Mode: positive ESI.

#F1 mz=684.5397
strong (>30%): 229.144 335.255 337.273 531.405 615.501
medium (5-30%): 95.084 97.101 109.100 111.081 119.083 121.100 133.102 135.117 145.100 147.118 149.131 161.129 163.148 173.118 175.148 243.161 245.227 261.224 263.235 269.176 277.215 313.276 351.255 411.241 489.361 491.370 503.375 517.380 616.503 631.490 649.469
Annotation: Small ions: 163.148 C12H19+, 145.100 C11H13+, 135.117 C10H15+, 97.101 C7H13+. Observed at 838 s.

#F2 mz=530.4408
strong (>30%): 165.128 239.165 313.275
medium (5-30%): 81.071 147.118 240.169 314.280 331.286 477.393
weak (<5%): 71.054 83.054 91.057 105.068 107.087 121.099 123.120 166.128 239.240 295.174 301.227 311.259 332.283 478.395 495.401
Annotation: Candidate ion formulas, none certain: C30H60NO6+ 0.48. Small ions: 165.128 C11H17O+. Observed at 836 s.

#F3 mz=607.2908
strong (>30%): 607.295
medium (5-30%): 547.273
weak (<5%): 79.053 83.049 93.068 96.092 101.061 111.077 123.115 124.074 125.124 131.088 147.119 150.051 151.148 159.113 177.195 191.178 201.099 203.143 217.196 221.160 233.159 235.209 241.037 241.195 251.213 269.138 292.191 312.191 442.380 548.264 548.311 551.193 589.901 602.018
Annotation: Small ions: 159.113 C7H15N2O2+, 151.148 C11H19+, 83.049 C5H7O+. Observed at 832 s.

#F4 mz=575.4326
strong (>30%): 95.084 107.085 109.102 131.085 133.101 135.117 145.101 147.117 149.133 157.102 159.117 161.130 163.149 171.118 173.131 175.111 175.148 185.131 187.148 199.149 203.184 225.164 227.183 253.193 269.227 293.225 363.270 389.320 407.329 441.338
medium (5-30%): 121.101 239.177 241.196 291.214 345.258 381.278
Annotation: Best ion formula, uncertain: C35H59O6+. Observed at 835 s.
Annotated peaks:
- 293.225: C22H29+
- 269.227: C20H29+
- 241.196: C18H25+
- 225.164: C17H21+
- 187.148: C14H19+
- 185.131: C14H17+
- 175.148: C13H19+
- 175.111: C12H15O+
- 173.131: C13H17+
- 159.117: C12H15+
- 157.102: C12H13+
- 149.133: C11H17+
- 147.117: C11H15+
- 145.101: C11H13+
- 135.117: C10H15+
- 131.085: C10H11+
- 107.085: C8H11+
- 95.084: C7H11+

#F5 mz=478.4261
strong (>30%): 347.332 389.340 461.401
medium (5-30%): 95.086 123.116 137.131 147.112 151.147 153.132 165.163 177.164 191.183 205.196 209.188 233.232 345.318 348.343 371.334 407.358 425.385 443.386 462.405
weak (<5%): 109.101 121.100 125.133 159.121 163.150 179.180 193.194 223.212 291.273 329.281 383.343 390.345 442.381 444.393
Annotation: Best ion formula, uncertain: C30H56NO3+. Another ion of the same compound would help confirm this. Observed at 836 s.

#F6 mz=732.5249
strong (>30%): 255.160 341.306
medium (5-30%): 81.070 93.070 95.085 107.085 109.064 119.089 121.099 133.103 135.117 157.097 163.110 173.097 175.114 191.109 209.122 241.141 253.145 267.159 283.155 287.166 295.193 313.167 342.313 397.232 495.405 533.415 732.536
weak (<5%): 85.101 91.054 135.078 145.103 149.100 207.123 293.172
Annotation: Small ions: 157.097 C7H13N2O2+, 135.117 C10H15+, 107.085 C8H11+, 95.085 C7H11+, 93.070 C7H9+, 81.070 C6H9+. Observed at 837 s.

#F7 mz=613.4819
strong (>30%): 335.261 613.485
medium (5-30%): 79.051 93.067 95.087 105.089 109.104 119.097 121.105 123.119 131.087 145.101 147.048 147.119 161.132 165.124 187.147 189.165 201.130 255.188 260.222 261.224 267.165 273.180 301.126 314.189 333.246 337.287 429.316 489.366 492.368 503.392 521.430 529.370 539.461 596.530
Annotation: Small ions: 161.132 C12H17+, 145.101 C11H13+. Observed at 835 s.

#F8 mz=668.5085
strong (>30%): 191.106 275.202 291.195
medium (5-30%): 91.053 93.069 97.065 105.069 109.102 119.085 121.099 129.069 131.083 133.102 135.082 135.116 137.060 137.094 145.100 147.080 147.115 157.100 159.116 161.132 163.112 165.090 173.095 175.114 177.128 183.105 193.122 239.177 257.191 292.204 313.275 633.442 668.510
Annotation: Small ions: 161.132 C12H17+, 159.116 C12H15+, 157.100 C12H13+, 129.069 C10H9+, 119.085 C9H11+, 105.069 C8H9+, 97.065 C6H9O+, 91.053 C7H7+. Observed at 834 s.

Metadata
Species: Euphorbia segetalis
Acquired on: Maxis II q-TOF
Preparation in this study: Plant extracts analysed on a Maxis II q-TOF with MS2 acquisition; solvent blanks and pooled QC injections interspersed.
Dataset: Various plant parts
